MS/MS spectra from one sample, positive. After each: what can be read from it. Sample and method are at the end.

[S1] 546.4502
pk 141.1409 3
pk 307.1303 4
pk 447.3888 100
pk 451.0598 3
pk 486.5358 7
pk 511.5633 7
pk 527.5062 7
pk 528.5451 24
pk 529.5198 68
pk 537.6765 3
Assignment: Tentative composition C34H60NO4+. A better scan would help confirm this. Elutes at 2687 s.

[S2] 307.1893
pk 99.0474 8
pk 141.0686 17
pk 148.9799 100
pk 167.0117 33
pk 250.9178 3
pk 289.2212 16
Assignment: The ion is C18H27O4+. A better scan would help confirm this. Much of the strong signal is not assigned to this ion. Elutes at 2713 s.

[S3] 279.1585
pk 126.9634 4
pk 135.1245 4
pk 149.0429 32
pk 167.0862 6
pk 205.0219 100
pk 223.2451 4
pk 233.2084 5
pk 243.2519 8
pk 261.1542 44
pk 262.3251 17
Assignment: The ion is C16H23O4+. A better scan would help confirm this. Much of the strong signal is not assigned to this ion. Elutes at 2631 s.

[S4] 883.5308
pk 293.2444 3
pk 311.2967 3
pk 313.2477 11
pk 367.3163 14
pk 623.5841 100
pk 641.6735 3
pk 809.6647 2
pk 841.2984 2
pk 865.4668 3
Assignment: The ion is C47H80O13P+. A better scan would help confirm this. Much of the strong signal is not assigned to this ion. Elutes at 2620 s.

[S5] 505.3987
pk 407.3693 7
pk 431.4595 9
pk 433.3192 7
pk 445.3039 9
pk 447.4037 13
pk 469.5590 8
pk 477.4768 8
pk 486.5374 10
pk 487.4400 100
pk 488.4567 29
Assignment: Tentative composition C30H53N2O4+. A better scan would help confirm this. Elutes at 2661 s.

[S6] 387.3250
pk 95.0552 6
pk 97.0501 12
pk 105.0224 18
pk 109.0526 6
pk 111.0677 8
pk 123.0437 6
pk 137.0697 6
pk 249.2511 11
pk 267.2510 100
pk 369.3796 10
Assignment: The ion is C26H43O2+. A better scan would help confirm this. Much of the strong signal is not assigned to this ion. Elutes at 2641 s.

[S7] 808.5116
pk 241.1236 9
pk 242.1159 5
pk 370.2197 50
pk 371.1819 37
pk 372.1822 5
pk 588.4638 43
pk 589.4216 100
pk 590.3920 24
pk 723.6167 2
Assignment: [M+Na]+ of C48H69N3O6; best candidate, uncertain: Irganox 3114, CC(C)(C)c1cc(Cn2c(=O)n(Cc3cc(C(C)(C)C)c(O)c(C(C)(C)C)c3)c(=O)n(Cc3cc(C(C)(C)C)c(O)c(C(C)(C)C)c3)c2=O)cc(C(C)(C)C)c1O. What was isolated is the M+2 isotope of that ion. Elutes at 2749 s.

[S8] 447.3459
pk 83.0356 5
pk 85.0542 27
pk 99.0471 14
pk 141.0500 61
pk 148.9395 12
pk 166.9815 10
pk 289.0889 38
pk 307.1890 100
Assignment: Tentative composition C28H47O4+. Much of the strong signal is not assigned to this ion. Elutes at 2661 s.

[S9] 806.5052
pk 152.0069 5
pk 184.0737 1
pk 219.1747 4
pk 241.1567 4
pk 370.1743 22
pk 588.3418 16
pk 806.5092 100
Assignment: [M+Na]+ of C48H69N3O6; a weak lead is CC(C)Cc1cc(Cn2c(=O)n(Cc3cc(CC(C)C)c(O)c(C(C)(C)C)c3)c(=O)n(Cc3cc(CC(C)C)c(O)c(C(C)(C)C)c3)c2=O)cc(C(C)(C)C)c1O or something close to it. Elutes at 2740 s.
Candidates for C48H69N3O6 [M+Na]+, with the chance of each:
Irganox 3114, CC(C)(C)c1cc(Cn2c(=O)n(Cc3cc(C(C)(C)C)c(O)c(C(C)(C)C)c3)c(=O)n(Cc3cc(C(C)(C)C)c(O)c(C(C)(C)C)c3)c2=O)cc(C(C)(C)C)c1O, p=30%
CC(C)Cc1cc(Cn2c(=O)n(Cc3cc(CC(C)C)c(O)c(C(C)(C)C)c3)c(=O)n(Cc3cc(CC(C)C)c(O)c(C(C)(C)C)c3)c2=O)cc(C(C)(C)C)c1O, p=3%
other, p=67%
Peak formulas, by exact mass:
m/z 806.5092 precursor
m/z 370.1743 C18H25N3NaO4+
m/z 241.1567 C15H22NaO+
m/z 219.1747 C15H23O+
m/z 152.0069 C3H3N3NaO3+

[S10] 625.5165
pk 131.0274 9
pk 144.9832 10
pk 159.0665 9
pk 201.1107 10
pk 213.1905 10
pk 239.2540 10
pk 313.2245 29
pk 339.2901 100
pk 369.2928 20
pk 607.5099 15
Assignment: Likely formula C41H70O5 ([M+H-H2O]+, ion C41H69O4+). Class: Glycerolipids. A better scan would help confirm this. Elutes at 2702 s.
Peak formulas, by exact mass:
m/z 607.5099 C41H67O3+ (H2O lost)
m/z 339.2901 C21H39O3+

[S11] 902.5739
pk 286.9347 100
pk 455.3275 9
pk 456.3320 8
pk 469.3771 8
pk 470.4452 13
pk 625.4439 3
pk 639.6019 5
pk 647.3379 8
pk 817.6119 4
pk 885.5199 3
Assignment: Tentative composition C47H85NO13P+. Another ion of the same compound would help confirm this. Much of the strong signal is not assigned to this ion. Elutes at 2704 s.

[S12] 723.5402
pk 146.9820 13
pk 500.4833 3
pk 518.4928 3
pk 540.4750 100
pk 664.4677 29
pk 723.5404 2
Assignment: A weak lead: SM 34:2;O2, C39H77N2O6P, [M+Na]+. Elutes at 2733 s.
Peak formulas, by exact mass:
m/z 723.5404 precursor
m/z 664.4677 C36H68NNaO6P+ (C3H9N lost)
m/z 540.4750 C34H63NNaO2+
m/z 146.9820 C2H5NaO4P+

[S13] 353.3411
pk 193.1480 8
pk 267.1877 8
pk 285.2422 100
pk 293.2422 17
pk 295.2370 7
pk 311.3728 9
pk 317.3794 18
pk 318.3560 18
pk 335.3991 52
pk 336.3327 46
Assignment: Tentative composition C23H45O2+. A better scan would help confirm this. Much of the strong signal is not assigned to this ion. Elutes at 2615 s.

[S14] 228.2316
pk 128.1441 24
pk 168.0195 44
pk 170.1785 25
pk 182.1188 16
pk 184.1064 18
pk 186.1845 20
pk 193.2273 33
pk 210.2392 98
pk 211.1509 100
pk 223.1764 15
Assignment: Tentative composition C14H30NO+. Much of the strong signal is not assigned to this ion. Elutes at 2624 s.

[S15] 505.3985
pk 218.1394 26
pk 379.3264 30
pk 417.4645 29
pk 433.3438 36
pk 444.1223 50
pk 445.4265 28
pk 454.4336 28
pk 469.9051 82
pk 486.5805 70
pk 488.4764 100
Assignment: Tentative composition C30H53N2O4+. A better scan would help confirm this. Elutes at 2727 s.

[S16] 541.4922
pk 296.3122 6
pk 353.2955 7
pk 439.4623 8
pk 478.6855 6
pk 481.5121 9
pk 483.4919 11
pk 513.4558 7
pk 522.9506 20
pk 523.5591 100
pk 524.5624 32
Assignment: Tentative composition C32H65N2O4+. A better scan would help confirm this. Elutes at 2682 s.

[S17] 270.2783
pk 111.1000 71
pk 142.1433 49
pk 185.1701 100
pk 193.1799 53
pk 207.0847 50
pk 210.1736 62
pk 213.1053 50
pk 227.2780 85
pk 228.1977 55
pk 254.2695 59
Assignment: Tentative composition C17H36NO+. Much of the strong signal is not assigned to this ion. Elutes at 2632 s.

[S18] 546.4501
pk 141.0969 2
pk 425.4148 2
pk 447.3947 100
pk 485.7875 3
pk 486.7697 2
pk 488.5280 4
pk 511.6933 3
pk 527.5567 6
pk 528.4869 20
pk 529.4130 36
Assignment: Tentative composition C34H60NO4+. A better scan would help confirm this. Elutes at 2751 s.

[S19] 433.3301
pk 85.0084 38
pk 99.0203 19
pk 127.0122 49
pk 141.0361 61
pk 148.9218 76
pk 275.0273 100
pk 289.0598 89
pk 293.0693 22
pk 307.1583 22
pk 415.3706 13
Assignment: Tentative composition C27H45O4+. A better scan would help confirm this. Much of the strong signal is not assigned to this ion. Elutes at 2663 s.

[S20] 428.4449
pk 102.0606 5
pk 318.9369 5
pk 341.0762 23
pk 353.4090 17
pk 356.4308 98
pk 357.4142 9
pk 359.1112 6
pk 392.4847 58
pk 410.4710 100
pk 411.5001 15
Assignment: The ion is C27H58NO2+. A better scan would help confirm this. Elutes at 2755 s.

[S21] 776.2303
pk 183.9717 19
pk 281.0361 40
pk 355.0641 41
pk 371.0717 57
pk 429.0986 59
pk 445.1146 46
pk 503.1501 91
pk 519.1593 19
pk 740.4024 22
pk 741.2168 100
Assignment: Reads as siloxane background ion. A better scan would help confirm this. Elutes at 2747 s.

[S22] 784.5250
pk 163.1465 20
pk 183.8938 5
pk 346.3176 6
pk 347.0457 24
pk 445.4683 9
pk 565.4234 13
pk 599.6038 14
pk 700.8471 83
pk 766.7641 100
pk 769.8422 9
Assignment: Tentative composition C48H70N3O6+. Another ion of the same compound would help confirm this. Much of the strong signal is not assigned to this ion. Elutes at 2743 s.

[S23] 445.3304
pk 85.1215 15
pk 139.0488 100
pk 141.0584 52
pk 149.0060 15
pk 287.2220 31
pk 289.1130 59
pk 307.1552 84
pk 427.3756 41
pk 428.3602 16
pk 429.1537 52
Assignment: Tentative composition C28H45O4+. A better scan would help confirm this. Much of the strong signal is not assigned to this ion. Elutes at 2640 s.

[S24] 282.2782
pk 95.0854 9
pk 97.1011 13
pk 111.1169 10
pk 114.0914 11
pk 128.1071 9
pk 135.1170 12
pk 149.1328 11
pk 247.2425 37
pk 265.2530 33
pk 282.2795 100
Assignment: A weak lead: FA 18:1 amide, C18H35NO, [M+H]+. Elutes at 2727 s.
Peak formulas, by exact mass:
m/z 282.2795 precursor
m/z 265.2530 C18H33O+ (NH3 lost)
m/z 247.2425 C18H31+ (H2O + NH3 lost)
m/z 149.1328 C11H17+
m/z 135.1170 C10H15+
m/z 128.1071 C7H14NO+
m/z 114.0914 C6H12NO+
m/z 111.1169 C8H15+
m/z 97.1011 C7H13+
m/z 95.0854 C7H11+

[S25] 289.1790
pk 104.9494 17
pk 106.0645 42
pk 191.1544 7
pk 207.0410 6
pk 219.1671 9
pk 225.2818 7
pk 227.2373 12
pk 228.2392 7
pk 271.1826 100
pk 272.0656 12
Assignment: Tentative composition C18H25O3+. A better scan would help confirm this. Much of the strong signal is not assigned to this ion. Elutes at 2724 s.

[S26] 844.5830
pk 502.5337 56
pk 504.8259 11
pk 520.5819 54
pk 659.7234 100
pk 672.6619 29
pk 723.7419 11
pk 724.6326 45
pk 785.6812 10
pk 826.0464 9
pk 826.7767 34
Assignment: Tentative composition C49H83NO8P+. Much of the strong signal is not assigned to this ion. Elutes at 2744 s.

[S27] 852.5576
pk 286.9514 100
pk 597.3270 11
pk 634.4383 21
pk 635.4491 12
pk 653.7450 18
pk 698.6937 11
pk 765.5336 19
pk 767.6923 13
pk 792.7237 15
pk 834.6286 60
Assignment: Tentative composition C43H83NO13P+. Another ion of the same compound would help confirm this. Much of the strong signal is not assigned to this ion. Elutes at 2642 s.

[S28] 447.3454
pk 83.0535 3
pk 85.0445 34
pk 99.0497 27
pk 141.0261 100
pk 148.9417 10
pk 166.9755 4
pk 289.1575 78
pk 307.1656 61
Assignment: Tentative composition C28H47O4+. A better scan would help confirm this. Much of the strong signal is not assigned to this ion. Elutes at 2727 s.

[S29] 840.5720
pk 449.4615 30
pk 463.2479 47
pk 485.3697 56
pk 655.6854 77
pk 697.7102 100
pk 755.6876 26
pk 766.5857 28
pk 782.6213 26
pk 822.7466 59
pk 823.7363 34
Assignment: Tentative composition C46H83NO10P+. Much of the strong signal is not assigned to this ion. Elutes at 2658 s.

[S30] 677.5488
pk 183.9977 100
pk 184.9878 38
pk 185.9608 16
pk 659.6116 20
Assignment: Reads as inorganic or metal-containing ion. A better scan would help confirm this. Elutes at 2638 s.

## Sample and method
Organism or sample type: Homo sapiens
Mass spectrometer: LTQ Orbitrap Velos
Study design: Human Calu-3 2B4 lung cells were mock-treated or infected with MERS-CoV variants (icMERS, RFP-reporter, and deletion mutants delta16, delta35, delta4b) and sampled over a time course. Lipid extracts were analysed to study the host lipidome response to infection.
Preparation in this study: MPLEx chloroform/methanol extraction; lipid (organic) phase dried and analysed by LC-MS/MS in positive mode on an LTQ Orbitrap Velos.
Time: 12 hours
Treatment: MERS-CoV delta4b mutant infection
Material: Calu-3 2B4 cells
Method: lipidomics, positive mode
Title: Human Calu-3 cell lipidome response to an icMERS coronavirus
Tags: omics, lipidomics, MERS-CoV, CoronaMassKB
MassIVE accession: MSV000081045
